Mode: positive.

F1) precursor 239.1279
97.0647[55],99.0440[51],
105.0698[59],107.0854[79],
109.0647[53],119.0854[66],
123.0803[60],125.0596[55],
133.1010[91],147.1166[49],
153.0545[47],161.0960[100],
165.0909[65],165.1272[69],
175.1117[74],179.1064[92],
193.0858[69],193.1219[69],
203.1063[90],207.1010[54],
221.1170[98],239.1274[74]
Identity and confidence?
Ion C13H19O4+, likely [M+H]+ of C13H18O4; structure open. RT 5.8 min.
Annotated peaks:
239.1274: C13H19O4+ (precursor)
221.1170: C13H17O3+ loss of H2O
207.1010: C12H15O3+ loss of CH4O
203.1063: C13H15O2+ loss of 2 H2O
193.1219: C12H17O2+ loss of CH2O2
193.0858: C11H13O3+ loss of C2H6O
179.1064: C11H15O2+ loss of C2H4O2
175.1117: C12H15O+ loss of CH2O2 + H2O
165.1272: C11H17O+ loss of C2H2O3
165.0909: C10H13O2+ loss of C3H6O2
161.0960: C11H13O+ loss of C2H6O3
153.0545: C8H9O3+ loss of C5H10O
147.1166: C11H15+ loss of C2H4O4
125.0596: C7H9O2+ loss of C6H10O2
119.0854: C9H11+ loss of C4H8O4
109.0647: C7H9O+ loss of C6H10O3
107.0854: C8H11+ loss of C5H8O4
105.0698: C8H9+ loss of C5H10O4
99.0440: C5H7O2+ loss of C8H12O2
97.0647: C6H9O+ loss of C7H10O3

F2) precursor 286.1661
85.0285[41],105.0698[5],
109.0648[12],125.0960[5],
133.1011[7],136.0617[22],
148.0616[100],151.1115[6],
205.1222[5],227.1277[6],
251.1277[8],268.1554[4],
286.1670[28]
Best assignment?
By mass alone: 151.1115 C10H15O+, 148.0616 C6H6N5+, 136.0617 C5H6N5+, 109.0648 C7H9O+, 105.0698 C8H9+, 85.0285 C4H5O2+. RT 5.9 min.

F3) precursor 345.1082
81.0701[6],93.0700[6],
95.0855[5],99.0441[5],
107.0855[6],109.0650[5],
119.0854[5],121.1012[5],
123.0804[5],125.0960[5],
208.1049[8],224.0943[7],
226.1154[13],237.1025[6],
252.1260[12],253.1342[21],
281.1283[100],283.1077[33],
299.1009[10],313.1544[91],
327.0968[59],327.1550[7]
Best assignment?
Best ion formula, uncertain: C17H17N2O6+. RT 5.9 min.

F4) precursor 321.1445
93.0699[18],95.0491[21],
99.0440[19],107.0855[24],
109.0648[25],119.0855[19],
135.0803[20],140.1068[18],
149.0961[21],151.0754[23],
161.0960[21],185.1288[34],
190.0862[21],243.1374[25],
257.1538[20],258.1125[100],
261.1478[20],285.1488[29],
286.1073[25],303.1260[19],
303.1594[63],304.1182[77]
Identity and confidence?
Ion C16H21N2O5+, likely [M+NH4]+ of C16H17NO5; structure open. RT 6.0 min.
Annotated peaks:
304.1182: C16H18NO5+ loss of NH3
286.1073: C16H16NO4+ loss of H2O + NH3
258.1125: C15H16NO3+ loss of CH5NO2
190.0862: C11H12NO2+ loss of C5H9NO3
185.1288: C9H17N2O2+ loss of C7H4O3
161.0960: C11H13O+ loss of C5H8N2O4
151.0754: C9H11O2+ loss of C7H10N2O3
149.0961: C10H13O+ loss of C6H8N2O4
140.1068: C8H14NO+ loss of C8H7NO4
119.0855: C9H11+
109.0648: C7H9O+
107.0855: C8H11+
99.0440: C5H7O2+
95.0491: C6H7O+
93.0699: C7H9+

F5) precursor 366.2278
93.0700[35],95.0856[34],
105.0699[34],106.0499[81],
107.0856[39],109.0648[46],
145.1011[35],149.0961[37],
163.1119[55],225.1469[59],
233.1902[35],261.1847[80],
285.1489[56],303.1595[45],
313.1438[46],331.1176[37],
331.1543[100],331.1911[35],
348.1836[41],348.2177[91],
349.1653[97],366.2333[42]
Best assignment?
Ion C20H32NO5+, likely [M+H]+ of C20H31NO5; structure open. RT 6.0 min.
Annotated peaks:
348.2177: C20H30NO4+ loss of H2O
331.1911: C20H27O4+ loss of H2O + NH3
303.1595: C18H23O4+ loss of C2H9NO
285.1489: C18H21O3+ loss of C2H11NO2
261.1847: C17H25O2+ loss of C3H7NO3
233.1902: C16H25O+ loss of C4H7NO4
163.1119: C11H15O+
149.0961: C10H13O+
109.0648: C7H9O+
107.0856: C8H11+
106.0499: C3H8NO3+
105.0699: C8H9+
95.0856: C7H11+
93.0700: C7H9+

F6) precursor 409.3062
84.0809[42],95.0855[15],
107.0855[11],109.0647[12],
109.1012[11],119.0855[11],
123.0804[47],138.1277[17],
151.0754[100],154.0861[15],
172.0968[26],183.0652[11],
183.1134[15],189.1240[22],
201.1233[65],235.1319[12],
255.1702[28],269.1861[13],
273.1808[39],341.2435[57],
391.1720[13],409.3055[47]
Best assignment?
Best ion formula, uncertain: C23H41N2O4+. RT 6.0 min.
Annotated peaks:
409.3055: C23H41N2O4+ (precursor)
341.2435: C18H33N2O4+ loss of C5H8
273.1808: C13H25N2O4+ loss of C10H16
269.1861: C14H25N2O3+ loss of C9H16O
255.1702: C13H23N2O3+ loss of C10H18O
235.1319: C14H19O3+ loss of C9H22N2O
201.1233: C9H17N2O3+
189.1240: C8H17N2O3+
183.1134: C9H15N2O2+
183.0652: C9H11O4+
172.0968: C8H14NO3+
154.0861: C8H12NO2+
151.0754: C9H11O2+
138.1277: C9H16N+
119.0855: C9H11+
109.1012: C8H13+
109.0647: C7H9O+
107.0855: C8H11+
95.0855: C7H11+
84.0809: C5H10N+

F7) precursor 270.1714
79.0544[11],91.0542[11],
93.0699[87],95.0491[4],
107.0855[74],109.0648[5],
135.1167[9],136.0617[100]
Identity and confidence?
Best ion formula, uncertain: C15H20N5+. RT 6.1 min.
Annotated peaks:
136.0617: C5H6N5+ loss of C10H14
135.1167: C10H15+ loss of C5H5N5
107.0855: C8H11+ loss of C7H9N5
93.0699: C7H9+ loss of C8H11N5
91.0542: C7H7+ loss of C8H13N5
79.0544: C6H7+ loss of C9H13N5

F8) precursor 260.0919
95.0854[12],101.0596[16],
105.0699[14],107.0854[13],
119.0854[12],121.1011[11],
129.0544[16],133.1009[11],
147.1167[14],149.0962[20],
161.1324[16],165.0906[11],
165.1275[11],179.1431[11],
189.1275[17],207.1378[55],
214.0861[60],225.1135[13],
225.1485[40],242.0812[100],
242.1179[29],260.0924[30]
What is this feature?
Ion C14H14NO4+, likely [M+H]+ of C14H13NO4; structure open. RT 6.1 min.

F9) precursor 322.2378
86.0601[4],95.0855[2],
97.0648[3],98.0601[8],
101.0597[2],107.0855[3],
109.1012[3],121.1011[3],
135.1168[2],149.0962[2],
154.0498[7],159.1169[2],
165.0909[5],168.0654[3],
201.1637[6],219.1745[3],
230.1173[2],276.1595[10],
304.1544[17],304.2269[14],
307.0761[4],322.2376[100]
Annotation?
Best ion formula, uncertain: C19H32NO3+. RT 6.2 min.
Annotated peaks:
322.2376: C19H32NO3+ (precursor)
304.2269: C19H30NO2+ loss of H2O
219.1745: C15H23O+ loss of C4H9NO2
201.1637: C15H21+ loss of C4H11NO3
168.0654: C8H10NO3+ loss of C11H22
165.0909: C10H13O2+ loss of C9H19NO
159.1169: C12H15+ loss of C7H17NO3
154.0498: C7H8NO3+ loss of C12H24
149.0962: C10H13O+ loss of C9H19NO2
135.1168: C10H15+ loss of C9H17NO3
109.1012: C8H13+
107.0855: C8H11+
101.0597: C5H9O2+
98.0601: C5H8NO+
97.0648: C6H9O+
95.0855: C7H11+
86.0601: C4H8NO+

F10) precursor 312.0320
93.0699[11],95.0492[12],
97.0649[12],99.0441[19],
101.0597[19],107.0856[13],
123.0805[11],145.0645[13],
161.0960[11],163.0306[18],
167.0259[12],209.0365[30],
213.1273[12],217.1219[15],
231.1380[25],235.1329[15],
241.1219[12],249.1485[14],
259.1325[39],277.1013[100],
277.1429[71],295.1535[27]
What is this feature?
By mass alone: 107.0856 C8H11+, 101.0597 C5H9O2+, 99.0441 C5H7O2+, 97.0649 C6H9O+, 95.0492 C6H7O+, 93.0699 C7H9+. RT 6.2 min.

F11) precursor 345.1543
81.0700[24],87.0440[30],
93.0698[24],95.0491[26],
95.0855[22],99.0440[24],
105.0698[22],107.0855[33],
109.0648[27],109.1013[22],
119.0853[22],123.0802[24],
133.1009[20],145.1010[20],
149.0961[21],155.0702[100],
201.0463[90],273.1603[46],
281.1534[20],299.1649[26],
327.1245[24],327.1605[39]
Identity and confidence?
Best ion formula, uncertain: C16H25O8+. Another ion of the same compound would help confirm this. RT 6.2 min.
Annotated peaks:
155.0702: C8H11O3+ loss of C8H14O5
149.0961: C10H13O+ loss of C6H12O7
119.0853: C9H11+
109.1013: C8H13+
109.0648: C7H9O+
107.0855: C8H11+
105.0698: C8H9+
99.0440: C5H7O2+
95.0855: C7H11+
95.0491: C6H7O+
93.0698: C7H9+
87.0440: C4H7O2+
81.0700: C6H9+

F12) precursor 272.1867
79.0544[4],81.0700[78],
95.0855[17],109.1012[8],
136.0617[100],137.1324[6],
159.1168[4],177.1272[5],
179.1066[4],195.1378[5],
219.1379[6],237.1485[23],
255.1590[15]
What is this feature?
Best ion formula, uncertain: C15H22N5+. RT 6.3 min.
Annotated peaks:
159.1168: C12H15+ loss of C3H7N5
137.1324: C10H17+ loss of C5H5N5
136.0617: C5H6N5+ loss of C10H16
109.1012: C8H13+ loss of C7H9N5
95.0855: C7H11+ loss of C8H11N5
81.0700: C6H9+ loss of C9H13N5
79.0544: C6H7+ loss of C9H15N5

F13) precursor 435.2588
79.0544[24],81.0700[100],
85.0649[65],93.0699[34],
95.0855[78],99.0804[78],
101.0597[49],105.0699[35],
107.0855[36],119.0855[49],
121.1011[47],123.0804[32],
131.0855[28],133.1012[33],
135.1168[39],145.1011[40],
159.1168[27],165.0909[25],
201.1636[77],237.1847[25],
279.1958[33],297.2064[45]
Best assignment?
By mass alone: 159.1168 C12H15+, 135.1168 C10H15+, 131.0855 C10H11+, 119.0855 C9H11+, 107.0855 C8H11+, 105.0699 C8H9+, 101.0597 C5H9O2+, 99.0804 C6H11O+, 95.0855 C7H11+, 93.0699 C7H9+, 85.0649 C5H9O+, 81.0700 C6H9+, 79.0544 C6H7+. RT 6.4 min.

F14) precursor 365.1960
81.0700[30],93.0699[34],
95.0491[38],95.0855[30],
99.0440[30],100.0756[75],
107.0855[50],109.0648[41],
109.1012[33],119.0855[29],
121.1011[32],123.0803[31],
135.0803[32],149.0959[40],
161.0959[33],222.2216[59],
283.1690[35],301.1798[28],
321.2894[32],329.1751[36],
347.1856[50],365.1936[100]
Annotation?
Ion C20H29O6+, likely [M+H]+ of C20H28O6; structure open. RT 6.4 min.
Annotated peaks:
365.1936: C20H29O6+ (precursor)
347.1856: C20H27O5+ loss of H2O
329.1751: C20H25O4+ loss of 2 H2O
301.1798: C19H25O3+ loss of CH2O2 + H2O
283.1690: C19H23O2+ loss of CH6O4
161.0959: C11H13O+
149.0959: C10H13O+
119.0855: C9H11+
109.1012: C8H13+
109.0648: C7H9O+
107.0855: C8H11+
99.0440: C5H7O2+
95.0855: C7H11+
95.0491: C6H7O+
93.0699: C7H9+
81.0700: C6H9+

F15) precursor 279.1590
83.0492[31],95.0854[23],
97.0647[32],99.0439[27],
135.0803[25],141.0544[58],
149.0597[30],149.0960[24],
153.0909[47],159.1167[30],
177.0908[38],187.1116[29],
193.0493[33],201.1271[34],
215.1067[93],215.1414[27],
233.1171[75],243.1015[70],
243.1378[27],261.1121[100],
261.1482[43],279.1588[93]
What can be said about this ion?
The ion is C16H23O4+. RT 6.5 min.
Annotated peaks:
279.1588: C16H23O4+ (precursor)
261.1482: C16H21O3+ loss of H2O
243.1378: C16H19O2+ loss of 2 H2O
233.1171: C14H17O3+ loss of C2H6O
215.1067: C14H15O2+ loss of C2H8O2
201.1271: C14H17O+ loss of C2H6O3
193.0493: C10H9O4+ loss of C6H14
187.1116: C13H15O+ loss of C3H8O3
177.0908: C11H13O2+ loss of C5H10O2
159.1167: C12H15+ loss of C4H8O4
153.0909: C9H13O2+ loss of C7H10O2
149.0960: C10H13O+ loss of C6H10O3
149.0597: C9H9O2+ loss of C7H14O2
141.0544: C7H9O3+ loss of C9H14O
99.0439: C5H7O2+ loss of C11H16O2
97.0647: C6H9O+ loss of C10H14O3
95.0854: C7H11+ loss of C9H12O4
83.0492: C5H7O+ loss of C11H16O3

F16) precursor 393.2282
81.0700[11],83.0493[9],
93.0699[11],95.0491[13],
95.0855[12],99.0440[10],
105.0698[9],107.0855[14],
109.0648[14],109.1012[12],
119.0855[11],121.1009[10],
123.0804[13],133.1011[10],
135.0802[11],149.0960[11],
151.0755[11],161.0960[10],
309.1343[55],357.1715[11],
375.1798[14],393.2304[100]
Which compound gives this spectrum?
Candidate ion formulas, none certain: C23H29N4O2+ (90% of fragment height). By mass alone: 151.0755 C9H11O2+, 149.0960 C10H13O+, 119.0855 C9H11+, 109.1012 C8H13+, 109.0648 C7H9O+, 107.0855 C8H11+, 105.0698 C8H9+, 99.0440 C5H7O2+, 95.0855 C7H11+, 95.0491 C6H7O+, 93.0699 C7H9+, 83.0493 C5H7O+, 81.0700 C6H9+. RT 6.5 min.

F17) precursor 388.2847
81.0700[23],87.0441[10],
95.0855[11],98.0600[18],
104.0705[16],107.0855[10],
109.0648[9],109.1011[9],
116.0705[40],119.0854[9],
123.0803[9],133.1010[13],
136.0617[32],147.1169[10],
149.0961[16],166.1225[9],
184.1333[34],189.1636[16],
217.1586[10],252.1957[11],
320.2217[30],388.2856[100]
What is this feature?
Best ion formula, uncertain: C24H38NO3+. RT 6.5 min.
Annotated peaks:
388.2856: C24H38NO3+ (precursor)
320.2217: C19H30NO3+ loss of C5H8
252.1957: C15H26NO2+ loss of C9H12O
217.1586: C15H21O+ loss of C9H17NO2
189.1636: C14H21+ loss of C10H17NO3
184.1333: C10H18NO2+
166.1225: C10H16NO+
149.0961: C10H13O+
147.1169: C11H15+
119.0854: C9H11+
116.0705: C5H10NO2+
109.1011: C8H13+
109.0648: C7H9O+
107.0855: C8H11+
104.0705: C4H10NO2+
98.0600: C5H8NO+
95.0855: C7H11+
87.0441: C4H7O2+
81.0700: C6H9+

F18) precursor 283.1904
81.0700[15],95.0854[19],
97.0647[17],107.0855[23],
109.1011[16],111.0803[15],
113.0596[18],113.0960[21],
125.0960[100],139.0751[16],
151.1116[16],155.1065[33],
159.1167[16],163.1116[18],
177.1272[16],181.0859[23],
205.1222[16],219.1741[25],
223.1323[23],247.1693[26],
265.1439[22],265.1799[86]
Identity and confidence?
The ion is C16H27O4+. A better scan would help confirm this. RT 6.6 min.
Annotated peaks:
265.1799: C16H25O3+ loss of H2O
247.1693: C16H23O2+ loss of 2 H2O
223.1323: C13H19O3+ loss of C3H8O
219.1741: C15H23O+ loss of CH2O2 + H2O
205.1222: C13H17O2+ loss of C3H10O2
181.0859: C10H13O3+ loss of C6H14O
177.1272: C12H17O+ loss of C4H10O3
163.1116: C11H15O+ loss of C5H12O3
155.1065: C9H15O2+ loss of C7H12O2
151.1116: C10H15O+ loss of C6H12O3
139.0751: C8H11O2+ loss of C8H16O2
125.0960: C8H13O+ loss of C8H14O3
113.0960: C7H13O+ loss of C9H14O3
113.0596: C6H9O2+ loss of C10H18O2
111.0803: C7H11O+ loss of C9H16O3
109.1011: C8H13+ loss of C8H14O4
107.0855: C8H11+ loss of C8H16O4
97.0647: C6H9O+ loss of C10H18O3
95.0854: C7H11+ loss of C9H16O4
81.0700: C6H9+

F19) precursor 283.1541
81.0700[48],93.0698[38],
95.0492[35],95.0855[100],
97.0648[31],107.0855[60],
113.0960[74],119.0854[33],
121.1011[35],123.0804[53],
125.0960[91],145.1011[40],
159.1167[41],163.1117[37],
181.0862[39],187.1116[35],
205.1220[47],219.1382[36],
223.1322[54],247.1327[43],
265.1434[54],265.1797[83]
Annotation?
Ion C15H23O5+, likely [M+H]+ of C15H22O5; structure open. RT 6.6 min.
Annotated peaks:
265.1434: C15H21O4+ loss of H2O
247.1327: C15H19O3+ loss of 2 H2O
223.1322: C13H19O3+ loss of C2H4O2
219.1382: C14H19O2+ loss of CH2O2 + H2O
205.1220: C13H17O2+ loss of C2H6O3
187.1116: C13H15O+ loss of C2H8O4
181.0862: C10H13O3+ loss of C5H10O2
163.1117: C11H15O+ loss of C4H8O4
159.1167: C12H15+ loss of C3H8O5
125.0960: C8H13O+ loss of C7H10O4
119.0854: C9H11+ loss of C6H12O5
113.0960: C7H13O+ loss of C8H10O4
107.0855: C8H11+ loss of C7H12O5
97.0648: C6H9O+ loss of C9H14O4
95.0855: C7H11+ loss of C8H12O5
95.0492: C6H7O+ loss of C9H16O4
93.0698: C7H9+ loss of C8H14O5
81.0700: C6H9+
Candidates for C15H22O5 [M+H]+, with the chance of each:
0.15 artemisinin, CC1CCC2C(C)C(=O)OC3OC4(C)CCC1C32OO4
0.05 CC1CCC2C(C)C(=O)OC23C2OOC(C)(CCC13)O2
0.05 CC1CCC2CC(=O)OC3(C)OC4(C)CCC1C23OO4
0.04 CC1CCC2C(C)(C=O)OC3OC4(C)CCC1C32OO4
0.03 CC1C2(O)CC34CC(=O)OC3(CC(O)C4C)C1(C)CO2
0.68 not listed

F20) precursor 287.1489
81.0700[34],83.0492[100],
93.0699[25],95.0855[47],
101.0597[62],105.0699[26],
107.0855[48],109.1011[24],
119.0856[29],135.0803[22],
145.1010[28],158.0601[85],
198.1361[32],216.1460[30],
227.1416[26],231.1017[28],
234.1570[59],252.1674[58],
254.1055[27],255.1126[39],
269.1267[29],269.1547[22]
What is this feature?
Best ion formula, uncertain: C14H23O6+. RT 6.6 min.
Annotated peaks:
119.0856: C9H11+ loss of C5H12O6
109.1011: C8H13+ loss of C6H10O6
107.0855: C8H11+ loss of C6H12O6
105.0699: C8H9+ loss of C6H14O6
101.0597: C5H9O2+ loss of C9H14O4
95.0855: C7H11+ loss of C7H12O6
93.0699: C7H9+ loss of C7H14O6
83.0492: C5H7O+
81.0700: C6H9+

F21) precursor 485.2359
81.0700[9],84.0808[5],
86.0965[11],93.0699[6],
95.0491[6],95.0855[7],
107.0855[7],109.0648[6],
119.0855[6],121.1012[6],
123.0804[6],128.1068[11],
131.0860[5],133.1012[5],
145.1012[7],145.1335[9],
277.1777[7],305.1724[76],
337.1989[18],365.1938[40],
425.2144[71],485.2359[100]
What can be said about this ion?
Mass differences fit C2H4O2 to 425.2144, C6H12O6 to 305.1724. By mass alone: 145.1335 C7H17N2O+, 131.0860 C10H11+, 128.1068 C7H14NO+, 119.0855 C9H11+, 109.0648 C7H9O+, 107.0855 C8H11+, 95.0855 C7H11+, 95.0491 C6H7O+, 93.0699 C7H9+, 86.0965 C5H12N+, 84.0808 C5H10N+, 81.0700 C6H9+. RT 6.6 min.

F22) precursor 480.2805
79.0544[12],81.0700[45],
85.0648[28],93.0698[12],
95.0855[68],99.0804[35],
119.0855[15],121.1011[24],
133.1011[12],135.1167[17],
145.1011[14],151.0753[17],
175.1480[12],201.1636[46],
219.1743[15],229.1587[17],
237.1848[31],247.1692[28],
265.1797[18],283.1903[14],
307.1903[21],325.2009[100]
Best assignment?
Ion C22H42NO10+, likely [M+NH4]+ of C22H38O10; structure open. RT 6.6 min.
Annotated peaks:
283.1903: C16H27O4+ loss of C6H15NO6
247.1692: C16H23O2+
237.1848: C15H25O2+
229.1587: C16H21O+
219.1743: C15H23O+
201.1636: C15H21+
175.1480: C13H19+
151.0753: C9H11O2+
135.1167: C10H15+
119.0855: C9H11+
99.0804: C6H11O+
95.0855: C7H11+
93.0698: C7H9+
85.0648: C5H9O+
81.0700: C6H9+
79.0544: C6H7+

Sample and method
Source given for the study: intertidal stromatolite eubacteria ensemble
Instrument: Q Exactive
Extract: methanol (100%)
Site: S7
Setting: stromatolite barrage pool
Material: pool water (dissolved organic matter)
Method: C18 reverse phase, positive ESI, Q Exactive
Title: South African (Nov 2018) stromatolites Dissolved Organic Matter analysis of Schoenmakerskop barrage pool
